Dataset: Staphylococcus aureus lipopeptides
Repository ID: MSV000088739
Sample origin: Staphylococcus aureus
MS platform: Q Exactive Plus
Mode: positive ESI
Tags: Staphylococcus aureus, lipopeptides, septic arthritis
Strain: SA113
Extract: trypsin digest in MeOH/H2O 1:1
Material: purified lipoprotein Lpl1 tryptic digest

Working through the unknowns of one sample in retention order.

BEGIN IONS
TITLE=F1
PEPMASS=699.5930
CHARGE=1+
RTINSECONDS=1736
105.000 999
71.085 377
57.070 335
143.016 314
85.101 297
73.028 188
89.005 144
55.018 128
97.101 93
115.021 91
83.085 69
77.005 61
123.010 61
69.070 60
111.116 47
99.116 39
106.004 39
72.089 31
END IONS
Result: Best ion formula, uncertain: C42H83O5S+. This scan alone may not settle the call.
Fragment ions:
55.018: C3H3O+
57.070: C4H9+
69.070: C5H9+
71.085: C5H11+
73.028: C3H5O2+
77.005: C2H5OS+
83.085: C6H11+
85.101: C6H13+
89.005: C3H5OS+
97.101: C7H13+
105.000: C3H5O2S+
111.116: C8H15+
115.021: C5H7OS+
123.010: C3H7O3S+
143.016: C6H7O2S+
Structure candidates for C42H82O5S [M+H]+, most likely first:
octadecyl 3-(3-octadecoxy-3-oxopropyl)sulfinylpropanoate, CCCCCCCCCCCCCCCCCCOC(=O)CCS(=O)CCC(=O)OCCCCCCCCCCCCCCCCCC: 17%
other: 83%

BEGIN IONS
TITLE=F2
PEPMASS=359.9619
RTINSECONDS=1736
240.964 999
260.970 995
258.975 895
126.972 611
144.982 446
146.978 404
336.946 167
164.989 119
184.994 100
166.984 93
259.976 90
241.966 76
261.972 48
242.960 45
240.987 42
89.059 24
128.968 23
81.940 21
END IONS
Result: Reads as inorganic or metal-containing ion.

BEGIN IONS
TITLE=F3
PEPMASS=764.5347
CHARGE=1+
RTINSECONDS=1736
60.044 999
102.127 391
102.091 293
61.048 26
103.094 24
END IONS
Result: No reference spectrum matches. Formula: undetermined. Fragments with one fitting formula: 102.127 C6H16N+, 102.091 C5H12NO+, 60.044 C2H6NO+.

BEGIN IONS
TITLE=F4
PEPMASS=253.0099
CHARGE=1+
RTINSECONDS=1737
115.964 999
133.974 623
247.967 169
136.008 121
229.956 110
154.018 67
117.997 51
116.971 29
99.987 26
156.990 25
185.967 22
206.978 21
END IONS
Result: Reads as inorganic or metal-containing ion.

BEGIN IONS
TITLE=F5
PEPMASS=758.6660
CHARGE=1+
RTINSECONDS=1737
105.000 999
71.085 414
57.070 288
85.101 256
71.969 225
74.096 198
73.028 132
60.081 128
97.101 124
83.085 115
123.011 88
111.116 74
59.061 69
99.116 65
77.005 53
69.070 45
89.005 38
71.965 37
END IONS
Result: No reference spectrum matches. Formula candidates: C45H92NO5S+ 0.16. Fragments with one fitting formula: 111.116 C8H15+, 99.116 C7H15+, 97.101 C7H13+, 85.101 C6H13+, 83.085 C6H11+, 74.096 C4H12N+, 73.028 C3H5O2+, 71.085 C5H11+, 60.081 C3H10N+, 59.061 C2H7N2+, 57.070 C4H9+.

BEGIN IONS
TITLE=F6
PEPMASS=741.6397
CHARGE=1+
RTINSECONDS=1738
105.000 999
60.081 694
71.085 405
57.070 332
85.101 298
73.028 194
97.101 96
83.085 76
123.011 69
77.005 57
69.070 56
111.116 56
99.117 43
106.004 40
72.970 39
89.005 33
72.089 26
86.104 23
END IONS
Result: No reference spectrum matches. Formula: undetermined. Fragments with one fitting formula: 111.116 C8H15+, 97.101 C7H13+, 85.101 C6H13+, 83.085 C6H11+, 73.028 C3H5O2+, 71.085 C5H11+, 69.070 C5H9+, 60.081 C3H10N+, 57.070 C4H9+.

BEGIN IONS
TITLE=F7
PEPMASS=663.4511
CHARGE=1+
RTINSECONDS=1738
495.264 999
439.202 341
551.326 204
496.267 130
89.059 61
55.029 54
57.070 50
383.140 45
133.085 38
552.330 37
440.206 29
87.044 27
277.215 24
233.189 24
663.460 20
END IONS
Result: [M+H]+ of C42H63O4P, probably Tris(2,4-di-tert-butylphenyl)phosphate, CC(C)(C)c1ccc(OP(=O)(Oc2ccc(C(C)(C)C)cc2C(C)(C)C)Oc2ccc(C(C)(C)C)cc2C(C)(C)C)c(C(C)(C)C)c1. Class: Organic phosphoric acids and derivatives.
Fragment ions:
57.070: C4H9+ from *C(C)(C)C
383.140: C22H24O4P+
439.202: C26H32O4P+
495.264: C30H40O4P+ (C12H24 lost)
551.326: C34H48O4P+ (C8H16 lost)
Structure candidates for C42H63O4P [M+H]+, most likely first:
Tris(2,4-di-tert-butylphenyl)phosphate, CC(C)(C)c1ccc(OP(=O)(Oc2ccc(C(C)(C)C)cc2C(C)(C)C)Oc2ccc(C(C)(C)C)cc2C(C)(C)C)c(C(C)(C)C)c1: 81%
other: 19%

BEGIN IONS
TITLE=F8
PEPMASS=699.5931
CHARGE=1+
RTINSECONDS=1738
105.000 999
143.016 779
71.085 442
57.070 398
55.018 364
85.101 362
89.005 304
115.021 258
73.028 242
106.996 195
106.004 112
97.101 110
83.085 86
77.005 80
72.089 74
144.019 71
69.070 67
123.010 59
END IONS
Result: Best ion formula, uncertain: C42H83O5S+. This scan alone may not settle the call.
Fragment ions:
55.018: C3H3O+
57.070: C4H9+
69.070: C5H9+
71.085: C5H11+
73.028: C3H5O2+
77.005: C2H5OS+
83.085: C6H11+
85.101: C6H13+
89.005: C3H5OS+
97.101: C7H13+
105.000: C3H5O2S+
115.021: C5H7OS+
123.010: C3H7O3S+
143.016: C6H7O2S+
Structure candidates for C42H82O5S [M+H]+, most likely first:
octadecyl 3-(3-octadecoxy-3-oxopropyl)sulfinylpropanoate, CCCCCCCCCCCCCCCCCCOC(=O)CCS(=O)CCC(=O)OCCCCCCCCCCCCCCCCCC: 17%
other: 83%

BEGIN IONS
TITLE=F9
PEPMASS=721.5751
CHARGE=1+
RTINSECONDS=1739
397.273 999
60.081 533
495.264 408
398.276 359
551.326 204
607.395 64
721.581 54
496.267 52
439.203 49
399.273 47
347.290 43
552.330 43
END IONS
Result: Best ion formula, uncertain: C42H82NaO5S+. This ion alone may not settle the call. Much of the strong signal is not assigned to this ion.

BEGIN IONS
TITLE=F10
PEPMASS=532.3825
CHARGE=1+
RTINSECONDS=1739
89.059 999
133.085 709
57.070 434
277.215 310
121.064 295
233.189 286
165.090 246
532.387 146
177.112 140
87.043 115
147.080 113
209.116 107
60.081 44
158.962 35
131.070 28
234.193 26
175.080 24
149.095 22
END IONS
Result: [M+NH4]+ of C28H50O8, probably CC(C)(C)CC(C)(C)c1ccc(OCCOCCOCCOCCOCCOCCOCCO)cc1. Class: Benzene and substituted derivatives.
Fragment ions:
57.070: C4H9+ from *C(C)(C)C
87.043: C4H7O2+
121.064: C8H9O+
147.080: C10H11O+
165.090: C10H13O2+
209.116: C12H17O3+
233.189: C16H25O+ from *CCOc1ccc(C(C)(C)CC(C)(C)C)cc1
277.215: C18H29O2+ from *CCOCCOc1ccc(C(C)(C)CC(C)(C)C)cc1
532.387: C28H54NO8+ (precursor)
Structure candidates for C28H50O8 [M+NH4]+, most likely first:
CC(C)(C)CC(C)(C)c1ccc(OCCOCCOCCOCCOCCOCCOCCO)cc1: 78%
other: 22%

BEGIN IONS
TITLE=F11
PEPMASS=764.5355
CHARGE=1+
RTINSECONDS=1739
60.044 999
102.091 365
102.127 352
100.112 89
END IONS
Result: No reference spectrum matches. Formula: undetermined. Fragments with one fitting formula: 102.127 C6H16N+, 102.091 C5H12NO+, 100.112 C6H14N+, 60.044 C2H6NO+.

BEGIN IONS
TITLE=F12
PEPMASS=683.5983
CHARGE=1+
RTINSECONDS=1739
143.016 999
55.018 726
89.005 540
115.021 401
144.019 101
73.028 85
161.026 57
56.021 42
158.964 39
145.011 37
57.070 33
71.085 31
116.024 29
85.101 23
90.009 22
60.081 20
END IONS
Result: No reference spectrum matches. Formula candidates: C42H83O4S+ 0.12. Fragments with one fitting formula: 73.028 C3H5O2+, 55.018 C3H3O+.

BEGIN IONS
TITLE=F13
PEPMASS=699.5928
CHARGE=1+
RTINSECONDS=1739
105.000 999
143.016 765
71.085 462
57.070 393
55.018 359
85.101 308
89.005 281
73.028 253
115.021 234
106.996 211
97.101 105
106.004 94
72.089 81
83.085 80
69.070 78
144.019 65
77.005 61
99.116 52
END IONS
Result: Best ion formula, uncertain: C42H83O5S+. This scan alone may not settle the call.
Fragment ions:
55.018: C3H3O+
57.070: C4H9+
69.070: C5H9+
71.085: C5H11+
73.028: C3H5O2+
77.005: C2H5OS+
83.085: C6H11+
85.101: C6H13+
89.005: C3H5OS+
97.101: C7H13+
99.116: C7H15+
105.000: C3H5O2S+
115.021: C5H7OS+
143.016: C6H7O2S+
Structure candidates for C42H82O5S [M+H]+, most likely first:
octadecyl 3-(3-octadecoxy-3-oxopropyl)sulfinylpropanoate, CCCCCCCCCCCCCCCCCCOC(=O)CCS(=O)CCC(=O)OCCCCCCCCCCCCCCCCCC: 17%
other: 83%

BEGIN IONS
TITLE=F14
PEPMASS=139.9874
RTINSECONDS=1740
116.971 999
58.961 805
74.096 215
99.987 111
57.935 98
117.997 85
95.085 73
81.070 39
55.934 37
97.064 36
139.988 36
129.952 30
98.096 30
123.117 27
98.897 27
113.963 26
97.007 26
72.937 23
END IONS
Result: Reads as inorganic or metal-containing ion.

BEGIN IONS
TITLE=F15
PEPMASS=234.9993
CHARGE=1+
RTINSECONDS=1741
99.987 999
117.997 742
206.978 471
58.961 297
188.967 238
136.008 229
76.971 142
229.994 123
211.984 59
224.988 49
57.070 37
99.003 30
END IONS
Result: Reads as inorganic or metal-containing ion.
